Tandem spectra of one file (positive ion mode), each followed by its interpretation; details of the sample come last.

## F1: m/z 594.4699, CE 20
{397.3835, 100} <C29H49+>
{398.3730, 14}
{161.1324, 13} <C12H17+>
{257.2210, 12}
{217.1871, 10}
{149.1347, 9}
{398.4008, 7} <C25H52NO2+>
{147.1188, 6}
{189.1650, 6} <C14H21+>
{109.1039, 5}
{145.0511, 5} <C6H9O4+>
{135.1223, 4}
{162.1419, 4}
{243.2116, 4}
{287.2831, 4}
{215.1727, 3}
{123.1184, 3}
{107.0880, 3}
ID: Tentatively Daucosterol, CCC(CCC(C)C1CCC2C3CC=C4CC(OC5OC(CO)C(O)C(O)C5O)CCC4(C)C3CCC12C)C(C)C or a related isomer (C35H60O6, [M+NH4]+). Likely class: Steroids and steroid derivatives. Estimated probability 0.55. Observed at 204 s.

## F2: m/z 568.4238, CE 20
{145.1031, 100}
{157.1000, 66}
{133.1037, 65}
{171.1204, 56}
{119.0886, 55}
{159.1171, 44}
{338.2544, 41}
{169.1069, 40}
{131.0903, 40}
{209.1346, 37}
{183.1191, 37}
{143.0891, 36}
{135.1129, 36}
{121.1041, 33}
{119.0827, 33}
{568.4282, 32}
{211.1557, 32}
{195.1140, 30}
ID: Best ion formula, uncertain: C40H55O2+. What was isolated is the M+1 isotope of that ion. Observed at 205 s.

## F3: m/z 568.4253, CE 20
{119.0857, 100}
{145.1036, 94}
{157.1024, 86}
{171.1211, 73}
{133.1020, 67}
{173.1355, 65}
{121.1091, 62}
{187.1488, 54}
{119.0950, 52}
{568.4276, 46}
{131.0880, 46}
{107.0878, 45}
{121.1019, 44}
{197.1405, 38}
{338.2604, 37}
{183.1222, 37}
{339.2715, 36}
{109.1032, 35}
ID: Best ion formula, uncertain: C40H55O2+. What was isolated is the M+1 isotope of that ion. Observed at 206 s.

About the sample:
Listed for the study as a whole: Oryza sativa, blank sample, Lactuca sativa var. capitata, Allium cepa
Instrument: Waters Xevo G2 Q-Tof
Sample metadata: growth med: soil (promix and vermiculite); cultivar: Yanagawarisou; organism: Arctium lappa
Project: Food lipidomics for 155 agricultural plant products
